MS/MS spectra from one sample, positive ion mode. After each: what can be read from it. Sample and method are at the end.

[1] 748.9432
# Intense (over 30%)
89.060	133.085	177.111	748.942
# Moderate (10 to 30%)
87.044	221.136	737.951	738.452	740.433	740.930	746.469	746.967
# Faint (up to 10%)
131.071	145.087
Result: Low-mass fragments fit 131.071 C6H11O3+, 89.060 C4H9O2+, 87.044 C4H7O2+. Possible markers: 89.060 (polyethylene glycol unit). No formula scored well. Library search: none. RT 3.9 min.

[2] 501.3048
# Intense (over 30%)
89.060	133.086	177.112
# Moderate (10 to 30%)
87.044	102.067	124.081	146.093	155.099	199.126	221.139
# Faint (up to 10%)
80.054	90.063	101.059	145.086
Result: Best ion formula, uncertain: C26H45O9+. Another ion of the same compound would help confirm this. (p = 0.65). RT 3.9 min.
Annotated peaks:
87.044 C4H7O2+
89.060 C4H9O2+
101.059 C5H9O2+
133.086 C6H13O3+
145.086 C7H13O3+
177.112 C8H17O4+
221.139 C10H21O5+

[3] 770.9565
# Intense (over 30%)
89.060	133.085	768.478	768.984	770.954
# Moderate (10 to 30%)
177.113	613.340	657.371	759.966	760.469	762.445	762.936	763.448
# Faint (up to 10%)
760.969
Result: Low-mass fragments fit 89.060 C4H9O2+. Possible markers: 89.060 (polyethylene glycol unit). No formula scored well. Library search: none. RT 3.9 min.

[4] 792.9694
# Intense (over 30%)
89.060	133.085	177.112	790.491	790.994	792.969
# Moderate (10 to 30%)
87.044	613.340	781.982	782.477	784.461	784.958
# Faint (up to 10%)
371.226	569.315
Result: Low-mass fragments fit 89.060 C4H9O2+, 87.044 C4H7O2+. Possible markers: 89.060 (polyethylene glycol unit). No formula scored well. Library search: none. RT 3.9 min.

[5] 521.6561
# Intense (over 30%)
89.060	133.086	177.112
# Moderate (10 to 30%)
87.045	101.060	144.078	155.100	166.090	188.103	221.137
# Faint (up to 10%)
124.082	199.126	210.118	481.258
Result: Low-mass fragments fit 133.086 C6H13O3+, 101.060 C5H9O2+, 89.060 C4H9O2+, 87.045 C4H7O2+. Possible markers: 133.086 (polyethylene glycol unit), 89.060 (polyethylene glycol unit). No formula scored well. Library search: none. RT 3.9 min.

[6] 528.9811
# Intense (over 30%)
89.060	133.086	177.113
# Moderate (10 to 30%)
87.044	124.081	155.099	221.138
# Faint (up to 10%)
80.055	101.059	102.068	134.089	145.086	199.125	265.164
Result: Low-mass fragments fit 145.086 C7H13O3+, 133.086 C6H13O3+, 89.060 C4H9O2+, 87.044 C4H7O2+. Possible markers: 133.086 (polyethylene glycol unit), 89.060 (polyethylene glycol unit). No formula scored well. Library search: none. RT 3.9 min.

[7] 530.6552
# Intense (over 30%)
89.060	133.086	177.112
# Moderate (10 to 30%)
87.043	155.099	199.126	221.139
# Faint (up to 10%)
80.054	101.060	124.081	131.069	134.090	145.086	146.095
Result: Low-mass fragments fit 145.086 C7H13O3+, 133.086 C6H13O3+, 101.060 C5H9O2+, 89.060 C4H9O2+, 87.043 C4H7O2+. Possible markers: 133.086 (polyethylene glycol unit), 89.060 (polyethylene glycol unit). No formula scored well. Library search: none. RT 3.9 min.

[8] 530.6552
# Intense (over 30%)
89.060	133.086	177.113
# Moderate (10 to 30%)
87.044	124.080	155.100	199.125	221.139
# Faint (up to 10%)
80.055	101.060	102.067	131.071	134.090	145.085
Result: Low-mass fragments fit 133.086 C6H13O3+, 101.060 C5H9O2+, 89.060 C4H9O2+, 87.044 C4H7O2+. Possible markers: 133.086 (polyethylene glycol unit), 89.060 (polyethylene glycol unit). No formula scored well. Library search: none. RT 3.9 min.

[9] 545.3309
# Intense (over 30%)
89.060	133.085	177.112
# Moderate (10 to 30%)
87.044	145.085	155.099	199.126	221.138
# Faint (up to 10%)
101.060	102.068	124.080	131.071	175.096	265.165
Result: Low-mass fragments fit 133.085 C6H13O3+, 131.071 C6H11O3+, 89.060 C4H9O2+, 87.044 C4H7O2+. Possible markers: 133.085 (polyethylene glycol unit), 89.060 (polyethylene glycol unit). No formula scored well. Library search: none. RT 3.9 min.

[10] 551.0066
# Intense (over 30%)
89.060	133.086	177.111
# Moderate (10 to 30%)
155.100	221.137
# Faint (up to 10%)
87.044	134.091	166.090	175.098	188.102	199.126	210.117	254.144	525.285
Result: Low-mass fragments fit 133.086 C6H13O3+, 89.060 C4H9O2+, 87.044 C4H7O2+. Possible markers: 133.086 (polyethylene glycol unit), 89.060 (polyethylene glycol unit). No formula scored well. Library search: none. RT 3.9 min.

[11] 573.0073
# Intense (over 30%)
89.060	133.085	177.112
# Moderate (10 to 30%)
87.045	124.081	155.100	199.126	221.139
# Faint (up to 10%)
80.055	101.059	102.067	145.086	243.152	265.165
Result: Low-mass fragments fit 145.086 C7H13O3+, 89.060 C4H9O2+. Possible markers: 89.060 (polyethylene glycol unit). No formula scored well. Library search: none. RT 4.0 min.

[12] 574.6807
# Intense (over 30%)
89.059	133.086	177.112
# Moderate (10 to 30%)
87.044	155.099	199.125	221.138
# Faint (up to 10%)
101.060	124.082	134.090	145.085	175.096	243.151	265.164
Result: Low-mass fragments fit 133.086 C6H13O3+, 101.060 C5H9O2+, 89.059 C4H9O2+, 87.044 C4H7O2+. Possible markers: 133.086 (polyethylene glycol unit), 89.059 (polyethylene glycol unit). No formula scored well. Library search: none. RT 4.0 min.

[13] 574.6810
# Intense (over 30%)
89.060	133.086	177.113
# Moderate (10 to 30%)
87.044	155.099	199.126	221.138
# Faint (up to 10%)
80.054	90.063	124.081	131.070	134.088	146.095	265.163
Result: Low-mass fragments fit 133.086 C6H13O3+, 131.070 C6H11O3+, 89.060 C4H9O2+, 87.044 C4H7O2+. Possible markers: 133.086 (polyethylene glycol unit), 89.060 (polyethylene glycol unit). No formula scored well. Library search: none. RT 4.0 min.

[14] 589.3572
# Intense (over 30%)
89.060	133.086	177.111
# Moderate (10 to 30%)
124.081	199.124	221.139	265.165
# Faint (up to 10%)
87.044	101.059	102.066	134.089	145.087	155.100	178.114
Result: Low-mass fragments fit 133.086 C6H13O3+, 89.060 C4H9O2+, 87.044 C4H7O2+. Possible markers: 133.086 (polyethylene glycol unit), 89.060 (polyethylene glycol unit). No formula scored well. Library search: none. RT 4.0 min.

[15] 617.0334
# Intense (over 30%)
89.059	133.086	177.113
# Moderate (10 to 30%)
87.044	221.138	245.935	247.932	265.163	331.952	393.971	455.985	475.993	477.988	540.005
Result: Low-mass fragments fit 133.086 C6H13O3+, 89.059 C4H9O2+, 87.044 C4H7O2+. Possible markers: 133.086 (polyethylene glycol unit), 89.059 (polyethylene glycol unit). No formula scored well. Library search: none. RT 4.0 min.

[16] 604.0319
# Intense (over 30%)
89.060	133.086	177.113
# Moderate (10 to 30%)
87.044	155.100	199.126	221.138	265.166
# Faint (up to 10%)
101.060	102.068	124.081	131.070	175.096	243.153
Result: Low-mass fragments fit 133.086 C6H13O3+, 131.070 C6H11O3+, 101.060 C5H9O2+, 89.060 C4H9O2+, 87.044 C4H7O2+. Possible markers: 133.086 (polyethylene glycol unit), 89.060 (polyethylene glycol unit). No formula scored well. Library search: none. RT 4.0 min.

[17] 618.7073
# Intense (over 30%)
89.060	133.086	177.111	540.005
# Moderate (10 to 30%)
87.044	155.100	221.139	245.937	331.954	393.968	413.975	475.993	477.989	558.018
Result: Low-mass fragments fit 133.086 C6H13O3+, 89.060 C4H9O2+, 87.044 C4H7O2+. Possible markers: 133.086 (polyethylene glycol unit), 89.060 (polyethylene glycol unit). No formula scored well. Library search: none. RT 4.0 min.

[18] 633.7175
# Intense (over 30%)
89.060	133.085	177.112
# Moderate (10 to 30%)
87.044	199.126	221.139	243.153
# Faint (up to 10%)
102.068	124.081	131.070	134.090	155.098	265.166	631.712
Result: Low-mass fragments fit 89.060 C4H9O2+, 87.044 C4H7O2+. Possible markers: 89.060 (polyethylene glycol unit). No formula scored well. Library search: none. RT 4.0 min.

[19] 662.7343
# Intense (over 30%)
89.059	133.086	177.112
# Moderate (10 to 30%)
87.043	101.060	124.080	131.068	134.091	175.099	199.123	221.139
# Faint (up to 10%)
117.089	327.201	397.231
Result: Low-mass fragments fit 133.086 C6H13O3+, 101.060 C5H9O2+, 89.059 C4H9O2+, 87.043 C4H7O2+. Possible markers: 133.086 (polyethylene glycol unit), 89.059 (polyethylene glycol unit). No formula scored well. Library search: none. RT 4.1 min.

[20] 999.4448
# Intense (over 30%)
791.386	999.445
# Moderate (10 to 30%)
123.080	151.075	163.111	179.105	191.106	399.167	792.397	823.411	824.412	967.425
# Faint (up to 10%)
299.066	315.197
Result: [M+H]+ of C49H66N4O18; a weak lead is COC1C=COC2(C)Oc3c(C)c(O)c4c(O)c(c(C=NN5CCN(C)CC5)c(OC5OC(C(=O)O)C(O)C(O)C5O)c4c3C2=O)NC(=O)C(C)=CC=CC(C)C(O)C(C)C(O)C(C)C(OC(C)=O)C1C or something close to it. Class: Naphthofurans. (p = 0.52). RT 4.1 min.
Chance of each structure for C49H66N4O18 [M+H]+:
COC1C=COC2(C)Oc3c(C)c(O)c4c(OC5OC(C(=O)O)C(O)C(O)C5O)c(c(C=NN5CCN(C)CC5)c(O)c4c3C2=O)NC(=O)C(C)=CC=CC(C)C(O)C(C)C(O)C(C)C(OC(C)=O)C1C (0.10)
COC1C=COC2(C)Oc3c(C)c(OC4OC(C(=O)O)C(O)C(O)C4O)c4c(O)c(c(C=NN5CCN(C)CC5)c(O)c4c3C2=O)NC(=O)C(C)=CC=CC(C)C(O)C(C)C(O)C(C)C(OC(C)=O)C1C (0.04)
COC1C=COC2(C)Oc3c(C)c(O)c4c(O)c(c(C=NN5CCN(C)CC5)c(OC5OC(C(=O)O)C(O)C(O)C5O)c4c3C2=O)NC(=O)C(C)=CC=CC(C)C(O)C(C)C(O)C(C)C(OC(C)=O)C1C (0.03)
COC1C=COC2(C)Oc3c(C)c(O)c4c(O)c(c(C=NN5CCN(C)CC5)c(O)c4c3C2=O)NC(=O)C(C)=CC=CC(C)C(O)C(C)C(OC2OC(C(=O)O)C(O)C(O)C2O)C(C)C(OC(C)=O)C1C (in silico) (0.03)
other (0.80)
Annotated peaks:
123.080 C8H11O+
151.075 C9H11O2+
163.111 C11H15O+
179.105 C9H13N3O+•
191.106 C12H15O2+
299.066 C15H11N2O5+
315.197 C23H25N+•
823.411 C43H59N4O12+
999.445 precursor

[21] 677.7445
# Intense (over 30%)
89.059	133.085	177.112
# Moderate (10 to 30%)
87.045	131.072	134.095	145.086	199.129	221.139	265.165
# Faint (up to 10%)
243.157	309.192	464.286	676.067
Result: Low-mass fragments fit 145.086 C7H13O3+, 89.059 C4H9O2+. Possible markers: 89.059 (polyethylene glycol unit). No formula scored well. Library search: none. RT 4.1 min.

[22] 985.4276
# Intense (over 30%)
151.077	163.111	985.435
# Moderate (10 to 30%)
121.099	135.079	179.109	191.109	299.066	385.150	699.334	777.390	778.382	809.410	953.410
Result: Low-mass fragments fit 163.111 C11H15O+. No formula scored well. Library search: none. RT 4.1 min.

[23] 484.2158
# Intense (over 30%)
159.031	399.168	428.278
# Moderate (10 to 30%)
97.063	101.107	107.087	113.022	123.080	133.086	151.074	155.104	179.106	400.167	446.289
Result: Low-mass fragments fit 133.086 C6H13O3+, 101.107 C5H13N2+. Possible markers: 133.086 (polyethylene glycol unit). No formula scored well. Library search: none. RT 4.1 min.

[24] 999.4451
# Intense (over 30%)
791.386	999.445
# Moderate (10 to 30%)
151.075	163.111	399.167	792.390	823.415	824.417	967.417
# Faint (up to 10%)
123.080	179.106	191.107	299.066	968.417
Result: [M+H]+ of C49H66N4O18; a weak lead is COC1C=COC2(C)Oc3c(C)c(O)c4c(O)c(c(C=NN5CCN(C)CC5)c(OC5OC(C(=O)O)C(O)C(O)C5O)c4c3C2=O)NC(=O)C(C)=CC=CC(C)C(O)C(C)C(O)C(C)C(OC(C)=O)C1C or something close to it. Class: Naphthofurans. (p = 0.52). RT 4.1 min.
Chance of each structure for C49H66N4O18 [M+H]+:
COC1C=COC2(C)Oc3c(C)c(O)c4c(OC5OC(C(=O)O)C(O)C(O)C5O)c(c(C=NN5CCN(C)CC5)c(O)c4c3C2=O)NC(=O)C(C)=CC=CC(C)C(O)C(C)C(O)C(C)C(OC(C)=O)C1C (0.10)
COC1C=COC2(C)Oc3c(C)c(OC4OC(C(=O)O)C(O)C(O)C4O)c4c(O)c(c(C=NN5CCN(C)CC5)c(O)c4c3C2=O)NC(=O)C(C)=CC=CC(C)C(O)C(C)C(O)C(C)C(OC(C)=O)C1C (0.04)
COC1C=COC2(C)Oc3c(C)c(O)c4c(O)c(c(C=NN5CCN(C)CC5)c(OC5OC(C(=O)O)C(O)C(O)C5O)c4c3C2=O)NC(=O)C(C)=CC=CC(C)C(O)C(C)C(O)C(C)C(OC(C)=O)C1C (0.03)
COC1C=COC2(C)Oc3c(C)c(O)c4c(O)c(c(C=NN5CCN(C)CC5)c(O)c4c3C2=O)NC(=O)C(C)=CC=CC(C)C(O)C(C)C(OC2OC(C(=O)O)C(O)C(O)C2O)C(C)C(OC(C)=O)C1C (in silico) (0.03)
other (0.80)
Annotated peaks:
123.080 C8H11O+
151.075 C9H11O2+
163.111 C11H15O+
179.106 C11H15O2+
191.107 C12H15O2+
299.066 C15H11N2O5+
967.417 C48H63N4O17+ (loss of CH4O)
999.445 precursor

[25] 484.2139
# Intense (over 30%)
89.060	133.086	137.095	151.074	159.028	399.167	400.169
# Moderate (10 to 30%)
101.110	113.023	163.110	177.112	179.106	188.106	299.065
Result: Low-mass fragments fit 113.023 C5H5O3+, 89.060 C4H9O2+. Possible markers: 89.060 (polyethylene glycol unit). No formula scored well. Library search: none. RT 4.1 min.

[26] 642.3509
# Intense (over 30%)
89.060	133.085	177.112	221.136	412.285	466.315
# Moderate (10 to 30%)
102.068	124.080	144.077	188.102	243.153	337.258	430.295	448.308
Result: C32H52NO12+; most likely C32H51NO12 as [M+H]+. No structure assigned. A better scan would help confirm this. (p = 0.71). RT 4.1 min.
Chance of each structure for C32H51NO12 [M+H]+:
CC(CCC(=O)NCC(=O)O)C1CCC2C3C(O)CC4CC(OC5OC(C(=O)O)C(O)C(O)C5O)CCC4(C)C3CC(O)C12C (0.24)
CC(CCC(=O)NCC(=O)O)C1CCC2C3CCC4CC(OC5OC(C(=O)O)C(O)C(O)C5O)CC(O)C4(C)C3CC(O)C12C (0.04)
other (0.72)
Annotated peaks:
89.060 C4H9O2+
133.085 C6H13O3+
177.112 C8H17O4+
337.258 C17H37O6+
412.285 C26H38NO3+
430.295 C26H40NO4+
466.315 C26H44NO6+

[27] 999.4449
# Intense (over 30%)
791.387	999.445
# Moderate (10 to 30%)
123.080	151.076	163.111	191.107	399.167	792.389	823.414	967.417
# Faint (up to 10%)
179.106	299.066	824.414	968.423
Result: [M+H]+ of C49H66N4O18; a weak lead is COC1C=COC2(C)Oc3c(C)c(O)c4c(O)c(c(C=NN5CCN(C)CC5)c(OC5OC(C(=O)O)C(O)C(O)C5O)c4c3C2=O)NC(=O)C(C)=CC=CC(C)C(O)C(C)C(O)C(C)C(OC(C)=O)C1C or something close to it. Class: Naphthofurans. (p = 0.52). RT 4.1 min.
Chance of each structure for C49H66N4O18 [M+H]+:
COC1C=COC2(C)Oc3c(C)c(O)c4c(OC5OC(C(=O)O)C(O)C(O)C5O)c(c(C=NN5CCN(C)CC5)c(O)c4c3C2=O)NC(=O)C(C)=CC=CC(C)C(O)C(C)C(O)C(C)C(OC(C)=O)C1C (0.10)
COC1C=COC2(C)Oc3c(C)c(OC4OC(C(=O)O)C(O)C(O)C4O)c4c(O)c(c(C=NN5CCN(C)CC5)c(O)c4c3C2=O)NC(=O)C(C)=CC=CC(C)C(O)C(C)C(O)C(C)C(OC(C)=O)C1C (0.04)
COC1C=COC2(C)Oc3c(C)c(O)c4c(O)c(c(C=NN5CCN(C)CC5)c(OC5OC(C(=O)O)C(O)C(O)C5O)c4c3C2=O)NC(=O)C(C)=CC=CC(C)C(O)C(C)C(O)C(C)C(OC(C)=O)C1C (0.03)
COC1C=COC2(C)Oc3c(C)c(O)c4c(O)c(c(C=NN5CCN(C)CC5)c(O)c4c3C2=O)NC(=O)C(C)=CC=CC(C)C(O)C(C)C(OC2OC(C(=O)O)C(O)C(O)C2O)C(C)C(OC(C)=O)C1C (in silico) (0.03)
other (0.80)
Annotated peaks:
123.080 C8H11O+
151.076 C9H11O2+
163.111 C11H15O+
179.106 C11H15O2+
191.107 C12H15O2+
299.066 C15H11N2O5+
967.417 C48H63N4O17+ (loss of CH4O)
968.423 C48H64N4O17+•
999.445 precursor

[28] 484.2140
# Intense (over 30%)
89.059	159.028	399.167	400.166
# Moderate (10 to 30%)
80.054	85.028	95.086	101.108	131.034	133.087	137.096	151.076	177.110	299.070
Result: Low-mass fragments fit 137.096 C9H13O+, 95.086 C7H11+, 89.059 C4H9O2+, 85.028 C4H5O2+. Possible markers: 89.059 (polyethylene glycol unit). No formula scored well. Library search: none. RT 4.2 min.

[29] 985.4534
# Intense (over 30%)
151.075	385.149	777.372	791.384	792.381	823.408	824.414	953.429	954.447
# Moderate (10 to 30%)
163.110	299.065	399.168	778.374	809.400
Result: No formula scored well. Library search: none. RT 4.2 min.

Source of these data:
Organism or sample type: Homo sapiens
Acquired on: maXis
Study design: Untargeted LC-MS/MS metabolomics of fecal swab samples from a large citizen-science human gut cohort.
Clinical group: unhealthy (not otherwise specified)
Extract: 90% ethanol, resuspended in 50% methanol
Material: feces
Study: AmericanGut3K dataset
